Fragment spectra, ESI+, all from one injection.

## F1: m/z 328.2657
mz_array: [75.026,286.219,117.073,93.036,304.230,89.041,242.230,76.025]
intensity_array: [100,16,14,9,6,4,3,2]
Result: Mass differences fit C3H6 to 286.219. Candidate ion formulas, none certain: C19H38NOS+, score 0.50. Top candidate: [M+H]+ of C19H37NOS. Under C19H38NOS+: fragments: 286.219 C16H32NOS+, 117.073 C6H13S+, 93.036 C3H9OS+, 75.026 C3H7S+. Eluted at 760 s.

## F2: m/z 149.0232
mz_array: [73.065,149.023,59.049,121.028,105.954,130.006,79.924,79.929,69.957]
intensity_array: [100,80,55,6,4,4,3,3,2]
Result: Ion formula C8H5O3+; adduct and structure open. A better scan would help confirm this. Much of the strong signal is not assigned to this ion. Eluted at 764 s.

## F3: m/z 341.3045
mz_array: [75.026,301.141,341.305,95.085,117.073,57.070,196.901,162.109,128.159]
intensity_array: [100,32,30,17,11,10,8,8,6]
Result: Ion formula C21H41O3+; adduct and structure open. A better scan would help confirm this. Much of the strong signal is not assigned to this ion. Eluted at 766 s.

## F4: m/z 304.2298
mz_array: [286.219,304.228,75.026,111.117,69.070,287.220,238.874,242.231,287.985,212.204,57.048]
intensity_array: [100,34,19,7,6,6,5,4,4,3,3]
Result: Mass differences fit H2O to 286.219. Fragments with one fitting formula: 111.117 C8H15+, 69.070 C5H9+. Candidate ion formulas, none certain: C16H34NO2S+, score 0.45. Eluted at 768 s.

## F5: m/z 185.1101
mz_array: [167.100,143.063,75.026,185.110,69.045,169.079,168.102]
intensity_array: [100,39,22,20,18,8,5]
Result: Mass differences fit H2O to 167.100, C3H6 to 143.063. Fragments with one fitting formula: 69.045 C3H5N2+. Eluted at 770 s.

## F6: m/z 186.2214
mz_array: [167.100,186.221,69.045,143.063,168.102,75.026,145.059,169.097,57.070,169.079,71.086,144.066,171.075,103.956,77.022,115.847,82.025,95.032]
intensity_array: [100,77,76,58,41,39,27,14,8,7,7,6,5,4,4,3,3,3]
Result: Tentative composition C12H28N+. The call may need more than this one scan. Much of the strong signal is not assigned to this ion. Eluted at 770 s.

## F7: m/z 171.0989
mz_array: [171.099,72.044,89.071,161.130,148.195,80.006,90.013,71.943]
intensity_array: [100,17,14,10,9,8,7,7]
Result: Ion formula C7H16NaO3+; adduct and structure open. This ion alone may not settle the call. Eluted at 772 s.

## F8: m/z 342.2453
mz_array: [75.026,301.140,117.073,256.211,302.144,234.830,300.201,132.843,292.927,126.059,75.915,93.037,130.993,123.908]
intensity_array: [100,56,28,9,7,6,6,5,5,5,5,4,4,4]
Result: Tentative composition C19H36NO2S+. This ion alone may not settle the call. Eluted at 772 s.
Assigned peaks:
  117.073 = C6H13S+
  93.037 = C3H9OS+
  75.026 = C3H7S+

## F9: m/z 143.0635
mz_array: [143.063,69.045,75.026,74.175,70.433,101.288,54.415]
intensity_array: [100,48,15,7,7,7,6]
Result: Ion C6H11N2S+, likely [M+H]+ of C6H10N2S; structure open. Eluted at 772 s.
Assigned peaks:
  143.063 = C6H11N2S+ precursor
  75.026 = C3H7S+ (C3H4N2 lost)
  69.045 = C3H5N2+ (C3H6S lost)
Candidates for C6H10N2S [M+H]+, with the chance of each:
  15% 3-imidazol-1-ylpropane-1-thiol, SCCCn1ccnc1
  85% other

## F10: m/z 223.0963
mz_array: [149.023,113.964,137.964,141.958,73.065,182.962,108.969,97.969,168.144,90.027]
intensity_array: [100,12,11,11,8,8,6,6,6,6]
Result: Tentatively Diethyl phthalate, CCOC(=O)c1ccccc1C(=O)OCC (C12H14O4, [M+H]+). Class: Benzene and substituted derivatives. Eluted at 773 s.
Assigned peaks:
  149.023 = C8H5O3+ (C4H10O lost)
  73.065 = C4H9O+
Candidates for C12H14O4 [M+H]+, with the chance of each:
  62% Diethyl phthalate, CCOC(=O)c1ccccc1C(=O)OCC
  38% other

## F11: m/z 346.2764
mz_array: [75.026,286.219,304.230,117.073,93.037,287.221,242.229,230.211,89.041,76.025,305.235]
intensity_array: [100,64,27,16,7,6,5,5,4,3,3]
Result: Mass differences fit C3H6 to 304.230. Candidate ion formulas, none certain: C19H40NO2S+, score 0.48. Eluted at 774 s.

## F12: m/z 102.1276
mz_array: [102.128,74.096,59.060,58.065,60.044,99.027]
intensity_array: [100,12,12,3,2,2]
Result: Tentatively Triethylamine, CCN(CC)CC (C6H15N, [M+H]+). Eluted at 774 s.

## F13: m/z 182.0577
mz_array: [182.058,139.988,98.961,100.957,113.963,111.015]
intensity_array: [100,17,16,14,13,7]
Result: Tentative composition C7H13KNO2+. This ion alone may not settle the call. Eluted at 775 s.

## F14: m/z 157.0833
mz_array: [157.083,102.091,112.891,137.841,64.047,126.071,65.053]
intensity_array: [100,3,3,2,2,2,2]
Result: Ion formula C6H14NaO3+; adduct and structure open. This ion alone may not settle the call. Eluted at 775 s.

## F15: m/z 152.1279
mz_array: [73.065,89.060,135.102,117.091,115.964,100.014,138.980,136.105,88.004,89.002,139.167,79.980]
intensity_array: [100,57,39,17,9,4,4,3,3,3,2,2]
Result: Likely 2-(2-Ethoxyethoxy)ethanol, CCOCCOCCO (C6H14O3, [M+NH4]+). Class: Organooxygen compounds. Eluted at 778 s.
Assigned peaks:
  135.102 = C6H15O3+ (NH3 lost)
  117.091 = C6H13O2+ (H2O + NH3 lost)
  89.060 = C4H9O2+ (C2H9NO lost)
  73.065 = C4H9O+ (C2H9NO2 lost)
Candidates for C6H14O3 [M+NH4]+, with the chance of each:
  80% 2-(2-Ethoxyethoxy)ethanol, CCOCCOCCO
  20% other

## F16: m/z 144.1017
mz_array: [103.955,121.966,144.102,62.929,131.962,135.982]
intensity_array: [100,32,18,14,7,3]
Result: Tentative composition C7H14NO2+. Much of the strong signal is not assigned to this ion. Eluted at 783 s.

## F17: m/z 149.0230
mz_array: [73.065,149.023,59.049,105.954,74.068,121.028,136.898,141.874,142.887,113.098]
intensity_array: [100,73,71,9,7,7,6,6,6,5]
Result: Ion formula C8H5O3+; adduct and structure open. A better scan would help confirm this. Much of the strong signal is not assigned to this ion. Eluted at 785 s.

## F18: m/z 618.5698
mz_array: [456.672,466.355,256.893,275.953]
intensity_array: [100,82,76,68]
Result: Reads as inorganic or metal-containing ion. Eluted at 789 s.

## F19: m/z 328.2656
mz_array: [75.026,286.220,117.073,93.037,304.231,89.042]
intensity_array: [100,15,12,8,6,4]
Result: Mass differences fit C3H6 to 286.220. Candidate ion formulas, none certain: C19H38NOS+, score 0.54. Top candidate: [M+H]+ of C19H37NOS. Under C19H38NOS+: peaks explained: 286.220 C16H32NOS+, 117.073 C6H13S+, 93.037 C3H9OS+, 75.026 C3H7S+. Eluted at 792 s.

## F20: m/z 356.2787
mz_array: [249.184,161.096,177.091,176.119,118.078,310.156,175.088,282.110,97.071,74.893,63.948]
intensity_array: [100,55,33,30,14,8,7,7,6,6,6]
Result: Candidate ion formulas, none certain: C20H38NO4+, score 0.50. Eluted at 796 s.

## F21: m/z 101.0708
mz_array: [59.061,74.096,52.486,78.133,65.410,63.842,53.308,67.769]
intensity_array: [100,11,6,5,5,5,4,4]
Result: Ion C4H9N2O+, likely [M+H]+ of C4H8N2O; structure open. Class: Carboxylic acids and derivatives. Eluted at 801 s.
Assigned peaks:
  59.061 = C2H7N2+ (C2H2O lost)

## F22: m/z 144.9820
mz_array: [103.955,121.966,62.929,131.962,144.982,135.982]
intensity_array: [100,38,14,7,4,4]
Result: Reads as inorganic or metal-containing ion. Eluted at 802 s.

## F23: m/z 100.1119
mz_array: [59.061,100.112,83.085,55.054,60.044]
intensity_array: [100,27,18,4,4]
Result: Ion formula C6H14N+; adduct and structure open. Much of the strong signal is not assigned to this ion. Eluted at 806 s.

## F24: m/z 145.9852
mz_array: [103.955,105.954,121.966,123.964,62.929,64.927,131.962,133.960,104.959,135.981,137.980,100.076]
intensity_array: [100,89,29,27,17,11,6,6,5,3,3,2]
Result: Reads as inorganic or metal-containing ion. Eluted at 808 s.

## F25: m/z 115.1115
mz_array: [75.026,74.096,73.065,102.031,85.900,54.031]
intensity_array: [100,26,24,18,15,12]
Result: Ion C7H15O+, likely [M+H]+ of C7H14O; structure open. Eluted at 809 s.

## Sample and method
The study covers: Aspergillaceae sp., Meruliaceae sp.
Instrument: Q Exactive Plus
Extract: 50/50 methanol/water
Material: unwetted wood shavings
Dataset: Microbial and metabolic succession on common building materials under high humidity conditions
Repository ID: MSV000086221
